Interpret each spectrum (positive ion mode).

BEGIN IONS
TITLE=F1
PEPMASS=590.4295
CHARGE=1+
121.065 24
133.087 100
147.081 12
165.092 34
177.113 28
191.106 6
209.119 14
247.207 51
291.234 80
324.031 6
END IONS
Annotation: Tentatively CCCCCCCCCc1ccc(OCCOCCOCCOCCOCCOCCOCCOCCO)cc1 or a related isomer (C31H56O9, [M+NH4]+). tR 7.6 min.
Possible structures for C31H56O9 [M+NH4]+ (probability): CCCCCCCCCc1ccc(OCCOCCOCCOCCOCCOCCOCCOCCO)cc1 (0.29) | CCC(C)CCC(CC)c1ccc(OCCOCCOCCOCCOCCOCCOCCOCCO)cc1 (0.04) | CCCCCCC(C)(C)c1ccc(OCCOCCOCCOCCOCCOCCOCCOCCO)cc1 (0.04) | CCCCC(CCCC)c1ccc(OCCOCCOCCOCCOCCOCCOCCOCCO)cc1 (0.03) | something else (0.60)
Peaks: 291.234 = C19H31O2+ | 247.207 = C17H27O+ | 209.119 = C12H17O3+ | 165.092 = C10H13O2+ | 147.081 = C10H11O+ | 121.065 = C8H9O+

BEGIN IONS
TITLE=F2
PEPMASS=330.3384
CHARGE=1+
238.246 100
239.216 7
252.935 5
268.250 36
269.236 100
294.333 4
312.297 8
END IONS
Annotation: Ion formula probably C20H44NO2+. Much of the strong signal is not assigned to this ion. tR 7.6 min.

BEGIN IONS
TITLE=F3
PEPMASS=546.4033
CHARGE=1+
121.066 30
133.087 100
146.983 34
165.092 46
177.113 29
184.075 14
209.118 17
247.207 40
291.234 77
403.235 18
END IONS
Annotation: Tentatively CCCCCCCCCc1ccc(OCCOCCOCCOCCOCCOCCOCCO)cc1 or a related isomer (C29H52O8, [M+NH4]+). tR 7.6 min.
Possible structures for C29H52O8 [M+NH4]+ (probability): CCCCCCCCCc1ccc(OCCOCCOCCOCCOCCOCCOCCO)cc1 (0.21) | CCCCCCC(C)(C)c1ccc(OCCOCCOCCOCCOCCOCCOCCO)cc1 (0.17) | something else (0.62)
Peaks: 403.235 = C20H35O8+ (C9H21N lost) | 291.234 = C19H31O2+ | 247.207 = C17H27O+ | 209.118 = C12H17O3+ | 165.092 = C10H13O2+ | 121.066 = C8H9O+

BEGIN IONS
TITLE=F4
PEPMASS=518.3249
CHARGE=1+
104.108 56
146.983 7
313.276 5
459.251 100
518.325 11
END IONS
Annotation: Likely the lipid LPC 16:0 (C24H50NO7P, [M+Na]+). tR 7.7 min.
Peaks: 518.325 = C24H50NNaO7P+ precursor | 459.251 = C21H41NaO7P+ (C3H9N lost) | 313.276 = C19H37O3+ | 146.983 = C2H5NaO4P+ | 104.108 = C5H14NO+

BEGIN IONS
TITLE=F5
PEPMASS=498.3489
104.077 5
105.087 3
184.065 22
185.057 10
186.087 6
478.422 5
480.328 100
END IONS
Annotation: Ion formula probably C24H51NO7P+. What was isolated is the M+2 isotope of that ion. tR 7.8 min.

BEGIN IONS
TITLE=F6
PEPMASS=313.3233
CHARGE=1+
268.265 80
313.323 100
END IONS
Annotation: [M+H]+ of C19H40N2O; probably N-[3-(dimethylamino)propyl]tetradecanamide, CCCCCCCCCCCCCC(=O)NCCCN(C)C or a near isomer. Likely class: Fatty Acyls. tR 7.8 min.
Possible structures for C19H40N2O [M+H]+ (probability): N-[3-(dimethylamino)propyl]tetradecanamide, CCCCCCCCCCCCCC(=O)NCCCN(C)C (0.73) | something else (0.27)
Peaks: 313.323 = C19H41N2O+ precursor | 268.265 = C17H34NO+ (C2H7N lost)

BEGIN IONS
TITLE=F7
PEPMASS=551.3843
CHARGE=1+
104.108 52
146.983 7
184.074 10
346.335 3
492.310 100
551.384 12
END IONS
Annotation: Ion formula probably C32H52N2NaO4+. This ion alone may not settle the call. tR 7.8 min.
Peaks: 551.384 = C32H52N2NaO4+ precursor | 492.310 = C29H43NNaO4+ (C3H9N lost) | 184.074 = C10H11NNaO+ | 104.108 = C5H14NO+

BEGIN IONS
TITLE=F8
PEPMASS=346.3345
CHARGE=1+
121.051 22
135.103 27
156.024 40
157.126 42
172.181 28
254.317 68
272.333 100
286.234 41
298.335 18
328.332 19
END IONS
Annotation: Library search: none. No formula scored well. Small ions: 121.051 C5H5N4+. tR 7.9 min.

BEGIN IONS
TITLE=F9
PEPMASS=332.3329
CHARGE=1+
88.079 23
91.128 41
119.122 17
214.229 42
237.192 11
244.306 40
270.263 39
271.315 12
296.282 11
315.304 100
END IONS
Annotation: Ion formula probably C23H42N+. This scan alone may not settle the call. Much of the strong signal is not assigned to this ion. tR 7.9 min.

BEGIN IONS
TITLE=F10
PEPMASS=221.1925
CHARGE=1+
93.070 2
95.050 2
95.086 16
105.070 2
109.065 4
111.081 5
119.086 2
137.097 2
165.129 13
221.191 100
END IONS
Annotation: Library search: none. No formula scored well. Small ions: 165.129 C11H17O+, 137.097 C9H13O+, 119.086 C9H11+, 111.081 C7H11O+, 109.065 C7H9O+, 105.070 C8H9+, 95.086 C7H11+, 95.050 C6H7O+. tR 8.0 min.

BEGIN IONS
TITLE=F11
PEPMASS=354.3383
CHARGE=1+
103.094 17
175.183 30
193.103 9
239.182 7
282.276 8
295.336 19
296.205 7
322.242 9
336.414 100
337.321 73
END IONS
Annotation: Ion formula probably C22H44NO2+. Much of the strong signal is not assigned to this ion. tR 8.1 min.

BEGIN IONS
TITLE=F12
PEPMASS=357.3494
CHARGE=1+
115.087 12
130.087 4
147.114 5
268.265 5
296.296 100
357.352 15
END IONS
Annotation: Ion C21H45N2O2+, likely [M+H]+ of C21H44N2O2; structure open. tR 8.1 min.
Possible structures for C21H44N2O2 [M+H]+ (probability): 3-(hexadecanoylamino)-N,N-dimethylpropan-1-amine oxide, CCCCCCCCCCCCCCCC(=O)NCCC[N+](C)(C)[O-] (0.15) | N-[3-(2-hydroxyethylamino)propyl]hexadecanamide, CCCCCCCCCCCCCCCC(=O)NCCCNCCO (0.07) | something else (0.78)
Peaks: 357.352 = C21H45N2O2+ precursor | 296.296 = C19H38NO+ (C2H7NO lost) | 268.265 = C17H34NO+ (C4H11NO lost) | 147.114 = C6H15N2O2+ | 130.087 = C6H12NO2+ | 115.087 = C5H11N2O+

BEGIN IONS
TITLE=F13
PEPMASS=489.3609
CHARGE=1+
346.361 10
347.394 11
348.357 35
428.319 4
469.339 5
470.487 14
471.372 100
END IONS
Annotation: Ion formula C30H49O5+; adduct and structure open. This scan alone may not settle the call. Much of the strong signal is not assigned to this ion. tR 8.1 min.

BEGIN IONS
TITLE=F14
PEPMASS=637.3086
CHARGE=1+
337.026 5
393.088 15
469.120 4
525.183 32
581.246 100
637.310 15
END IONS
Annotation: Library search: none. Formula candidates: C28H46N4NaO11+ (score 0.35, explains 100%). Mass differences fit C4H8 to 581.246. tR 8.1 min.

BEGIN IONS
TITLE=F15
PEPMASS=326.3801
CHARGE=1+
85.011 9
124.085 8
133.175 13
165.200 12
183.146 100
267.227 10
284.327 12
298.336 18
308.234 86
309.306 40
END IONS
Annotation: Ion formula probably C22H48N+. This scan alone may not settle the call. Much of the strong signal is not assigned to this ion. tR 8.3 min.

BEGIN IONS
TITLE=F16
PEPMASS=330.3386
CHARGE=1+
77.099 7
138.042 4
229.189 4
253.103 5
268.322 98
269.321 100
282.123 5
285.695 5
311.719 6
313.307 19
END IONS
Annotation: Ion formula probably C20H44NO2+. tR 8.4 min.

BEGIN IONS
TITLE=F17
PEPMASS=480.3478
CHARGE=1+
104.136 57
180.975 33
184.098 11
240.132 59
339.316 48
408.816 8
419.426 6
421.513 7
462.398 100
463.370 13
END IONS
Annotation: Ion formula probably C24H51NO6P+. This scan alone may not settle the call. Much of the strong signal is not assigned to this ion. tR 8.4 min.

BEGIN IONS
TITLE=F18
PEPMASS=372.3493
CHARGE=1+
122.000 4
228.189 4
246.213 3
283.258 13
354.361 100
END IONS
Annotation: Ion formula probably C22H46NO3+. Much of the strong signal is not assigned to this ion. tR 8.4 min.

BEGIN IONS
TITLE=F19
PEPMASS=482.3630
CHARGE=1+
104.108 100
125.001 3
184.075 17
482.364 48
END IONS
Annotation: Likely the lipid LPC O-16:0 (C24H52NO6P, [M+H]+). tR 8.4 min.
Peaks: 482.364 = C24H53NO6P+ precursor | 184.075 = C5H15NO4P+ | 104.108 = C5H14NO+

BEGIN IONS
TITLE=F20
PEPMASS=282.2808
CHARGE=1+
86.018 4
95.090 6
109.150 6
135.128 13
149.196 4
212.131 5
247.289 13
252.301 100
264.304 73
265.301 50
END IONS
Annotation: Ion formula probably C18H36NO+. This scan alone may not settle the call. Much of the strong signal is not assigned to this ion. tR 8.5 min.

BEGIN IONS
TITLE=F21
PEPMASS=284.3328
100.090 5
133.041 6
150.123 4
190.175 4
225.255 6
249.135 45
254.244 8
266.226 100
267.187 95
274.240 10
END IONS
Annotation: Ion formula probably C19H42N+. Much of the strong signal is not assigned to this ion. tR 8.5 min.

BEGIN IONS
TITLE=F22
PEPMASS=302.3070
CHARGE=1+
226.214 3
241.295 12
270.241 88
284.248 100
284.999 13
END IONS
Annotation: Ion formula C18H40NO2+; adduct and structure open. Much of the strong signal is not assigned to this ion. tR 8.5 min.

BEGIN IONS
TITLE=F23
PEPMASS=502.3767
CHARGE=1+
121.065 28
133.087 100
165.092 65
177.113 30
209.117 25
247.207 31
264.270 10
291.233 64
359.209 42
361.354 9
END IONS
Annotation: Tentatively CCCCCCCCCc1ccc(OCCOCCOCCOCCOCCOCCO)cc1 or a related isomer (C27H48O7, [M+NH4]+). Likely class: Benzene and substituted derivatives. tR 8.6 min.
Possible structures for C27H48O7 [M+NH4]+ (probability): CCCCCCCCCc1ccc(OCCOCCOCCOCCOCCOCCO)cc1 (0.37) | CCCCCCC(C)(C)c1ccc(OCCOCCOCCOCCOCCOCCO)cc1 (0.29) | CCC(C)CCC(CC)c1ccc(OCCOCCOCCOCCOCCOCCO)cc1 (0.04) | something else (0.30)
Peaks: 359.209 = C18H31O7+ (C9H21N lost) | 264.270 = C18H34N+ | 247.207 = C17H27O+ | 165.092 = C10H13O2+ | 121.065 = C8H9O+

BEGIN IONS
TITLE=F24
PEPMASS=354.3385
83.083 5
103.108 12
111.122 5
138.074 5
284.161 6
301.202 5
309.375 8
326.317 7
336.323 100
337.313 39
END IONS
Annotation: Ion formula probably C22H44NO2+. tR 8.6 min.

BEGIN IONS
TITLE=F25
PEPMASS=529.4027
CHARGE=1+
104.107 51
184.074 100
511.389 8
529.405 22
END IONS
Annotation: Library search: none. Formula candidates: C32H53N2O4+ (score 0.82, explains 50%). Small ions: 104.107 C5H14NO+. Commonly read as 104.107 (choline), though other structures fit. tR 8.7 min.

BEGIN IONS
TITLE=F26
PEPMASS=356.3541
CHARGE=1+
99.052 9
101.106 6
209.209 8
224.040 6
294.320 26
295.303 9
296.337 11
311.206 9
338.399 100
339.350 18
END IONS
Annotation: Ion formula probably C22H46NO2+. Much of the strong signal is not assigned to this ion. tR 8.7 min.

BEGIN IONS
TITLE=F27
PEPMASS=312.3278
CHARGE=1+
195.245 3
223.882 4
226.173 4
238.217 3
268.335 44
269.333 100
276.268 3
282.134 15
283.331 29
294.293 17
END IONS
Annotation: Ion formula probably C20H42NO+. This ion alone may not settle the call. Much of the strong signal is not assigned to this ion. tR 8.7 min.

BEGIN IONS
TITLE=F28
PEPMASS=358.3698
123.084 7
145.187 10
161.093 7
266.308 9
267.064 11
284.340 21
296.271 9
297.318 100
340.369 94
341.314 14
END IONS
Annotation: Ion formula C22H48NO2+; adduct and structure open. Much of the strong signal is not assigned to this ion. tR 8.7 min.

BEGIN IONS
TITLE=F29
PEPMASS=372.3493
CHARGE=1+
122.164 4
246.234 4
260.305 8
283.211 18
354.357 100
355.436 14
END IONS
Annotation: Ion formula probably C22H46NO3+. This scan alone may not settle the call. Much of the strong signal is not assigned to this ion. tR 8.8 min.

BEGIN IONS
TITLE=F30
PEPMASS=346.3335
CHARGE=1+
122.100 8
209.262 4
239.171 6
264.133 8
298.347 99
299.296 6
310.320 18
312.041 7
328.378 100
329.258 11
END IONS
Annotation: Ion formula probably C20H44NO3+. Much of the strong signal is not assigned to this ion. tR 8.8 min.

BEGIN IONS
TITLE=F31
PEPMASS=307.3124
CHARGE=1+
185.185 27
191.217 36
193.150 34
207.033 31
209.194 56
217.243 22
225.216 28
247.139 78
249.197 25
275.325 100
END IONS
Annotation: Ion formula probably C20H39N2+. This scan alone may not settle the call. Much of the strong signal is not assigned to this ion. tR 8.9 min.

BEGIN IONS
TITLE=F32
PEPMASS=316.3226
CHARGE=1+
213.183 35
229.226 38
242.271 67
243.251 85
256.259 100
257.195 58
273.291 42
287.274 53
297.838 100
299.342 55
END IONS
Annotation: Ion formula probably C19H42NO2+. Much of the strong signal is not assigned to this ion. tR 8.9 min.

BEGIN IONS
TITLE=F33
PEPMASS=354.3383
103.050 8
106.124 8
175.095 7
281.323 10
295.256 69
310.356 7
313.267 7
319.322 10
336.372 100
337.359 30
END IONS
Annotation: Ion formula probably C22H44NO2+. Much of the strong signal is not assigned to this ion. tR 9.0 min.

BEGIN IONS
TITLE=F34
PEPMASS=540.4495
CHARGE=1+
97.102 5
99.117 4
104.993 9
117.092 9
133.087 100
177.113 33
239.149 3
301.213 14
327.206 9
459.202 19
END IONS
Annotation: Ion C28H62NO8+, likely [M+NH4]+ of C28H58O8; structure open. This scan alone may not settle the call. tR 9.0 min.
Possible structures for C28H58O8 [M+NH4]+ (probability): CCCCCCCCCCCCCCOCCOCCOCCOCCOCCOCCOCCO (0.25) | something else (0.75)
Peaks: 117.092 = C6H13O2+ | 99.117 = C7H15+ | 97.102 = C7H13+

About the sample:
Sample origin: Homo sapiens
Acquired on: LTQ Orbitrap Velos
Treatment: viral protein NSP6 plasmid
Material: cells
Time: 48 h
Strain: HEK293T
Data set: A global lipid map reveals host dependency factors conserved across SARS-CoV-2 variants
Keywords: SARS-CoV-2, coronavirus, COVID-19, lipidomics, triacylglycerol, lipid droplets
